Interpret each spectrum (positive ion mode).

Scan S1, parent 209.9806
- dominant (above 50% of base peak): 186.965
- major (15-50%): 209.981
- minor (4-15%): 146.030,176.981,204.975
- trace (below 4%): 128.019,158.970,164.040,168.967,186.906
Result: Likely inorganic or metal-containing ion. RT = 24.4 min

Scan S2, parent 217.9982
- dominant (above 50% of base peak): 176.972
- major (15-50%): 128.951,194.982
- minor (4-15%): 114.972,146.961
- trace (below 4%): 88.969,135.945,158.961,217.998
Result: Likely inorganic or metal-containing ion. RT = 24.4 min

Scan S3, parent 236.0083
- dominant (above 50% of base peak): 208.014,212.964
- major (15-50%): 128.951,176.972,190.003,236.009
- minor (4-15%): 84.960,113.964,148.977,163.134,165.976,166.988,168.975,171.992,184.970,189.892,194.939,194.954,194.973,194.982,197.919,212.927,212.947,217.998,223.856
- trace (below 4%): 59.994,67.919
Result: Likely inorganic or metal-containing ion. RT = 24.4 min

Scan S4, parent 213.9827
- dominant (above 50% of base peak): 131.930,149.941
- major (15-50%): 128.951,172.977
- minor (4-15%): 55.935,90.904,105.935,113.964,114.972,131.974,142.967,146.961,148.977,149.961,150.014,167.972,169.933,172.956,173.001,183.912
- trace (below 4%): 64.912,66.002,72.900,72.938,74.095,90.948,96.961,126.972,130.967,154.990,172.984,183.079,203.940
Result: Likely inorganic or metal-containing ion. RT = 24.4 min

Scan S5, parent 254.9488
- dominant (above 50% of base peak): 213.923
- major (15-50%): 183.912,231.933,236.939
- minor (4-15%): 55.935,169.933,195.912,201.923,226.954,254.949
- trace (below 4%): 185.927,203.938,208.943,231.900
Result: Likely inorganic or metal-containing ion. RT = 24.5 min

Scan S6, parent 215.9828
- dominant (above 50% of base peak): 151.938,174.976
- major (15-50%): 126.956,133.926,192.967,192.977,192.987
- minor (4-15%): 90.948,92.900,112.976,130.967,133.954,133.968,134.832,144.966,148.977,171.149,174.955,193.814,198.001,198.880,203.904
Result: Likely inorganic or metal-containing ion. RT = 24.5 min

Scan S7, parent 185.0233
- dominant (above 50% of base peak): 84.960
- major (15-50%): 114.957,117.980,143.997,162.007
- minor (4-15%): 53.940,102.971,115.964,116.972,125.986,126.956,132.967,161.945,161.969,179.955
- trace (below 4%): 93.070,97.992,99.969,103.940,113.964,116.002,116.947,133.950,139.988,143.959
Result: Likely inorganic or metal-containing ion. RT = 24.5 min

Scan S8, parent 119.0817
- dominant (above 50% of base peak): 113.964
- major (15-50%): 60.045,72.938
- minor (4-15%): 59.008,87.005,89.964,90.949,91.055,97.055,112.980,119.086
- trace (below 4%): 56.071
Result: Tentative composition C4H11N2O2+. Much of the strong signal is not assigned to this ion. RT = 24.5 min

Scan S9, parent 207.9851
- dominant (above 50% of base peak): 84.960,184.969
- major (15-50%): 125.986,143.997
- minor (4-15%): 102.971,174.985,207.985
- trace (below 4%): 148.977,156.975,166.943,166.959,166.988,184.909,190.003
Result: Likely inorganic or metal-containing ion. RT = 24.5 min

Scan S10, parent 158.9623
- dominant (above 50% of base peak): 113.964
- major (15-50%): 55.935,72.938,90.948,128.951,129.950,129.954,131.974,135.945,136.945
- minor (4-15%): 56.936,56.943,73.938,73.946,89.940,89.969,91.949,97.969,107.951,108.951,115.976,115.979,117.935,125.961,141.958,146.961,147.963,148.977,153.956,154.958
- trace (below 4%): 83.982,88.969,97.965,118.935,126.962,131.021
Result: Likely inorganic or metal-containing ion. RT = 24.5 min

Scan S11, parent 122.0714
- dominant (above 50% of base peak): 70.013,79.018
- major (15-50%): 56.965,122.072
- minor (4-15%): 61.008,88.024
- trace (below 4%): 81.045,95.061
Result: Tentative composition C6H8N3+. The call may need more than this one scan. Much of the strong signal is not assigned to this ion. RT = 24.5 min

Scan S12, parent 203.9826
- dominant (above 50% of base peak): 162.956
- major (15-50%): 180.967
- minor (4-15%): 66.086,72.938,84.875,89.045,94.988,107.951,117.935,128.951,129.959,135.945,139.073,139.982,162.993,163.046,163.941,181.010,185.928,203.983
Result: Likely inorganic or metal-containing ion. RT = 24.5 min

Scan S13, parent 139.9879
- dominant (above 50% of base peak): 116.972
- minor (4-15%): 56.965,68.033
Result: Likely inorganic or metal-containing ion. A better scan would help confirm this. RT = 24.5 min

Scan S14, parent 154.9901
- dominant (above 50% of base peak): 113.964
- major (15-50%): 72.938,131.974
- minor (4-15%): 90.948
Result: Likely inorganic or metal-containing ion. RT = 24.5 min

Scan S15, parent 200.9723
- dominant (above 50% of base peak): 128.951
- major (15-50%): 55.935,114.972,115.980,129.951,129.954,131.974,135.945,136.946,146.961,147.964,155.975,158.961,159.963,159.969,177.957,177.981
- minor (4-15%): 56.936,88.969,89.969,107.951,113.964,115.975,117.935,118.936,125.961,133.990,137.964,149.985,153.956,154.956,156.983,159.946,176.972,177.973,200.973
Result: Likely inorganic or metal-containing ion. A better scan would help confirm this. RT = 24.5 min

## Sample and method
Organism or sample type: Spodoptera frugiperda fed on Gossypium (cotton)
MS platform: Q Exactive
Preparation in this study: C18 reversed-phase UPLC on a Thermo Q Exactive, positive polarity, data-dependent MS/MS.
Material: larval midgut content
Method: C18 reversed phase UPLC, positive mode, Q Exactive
Project: Massive Cotton pos gutcontent faeces
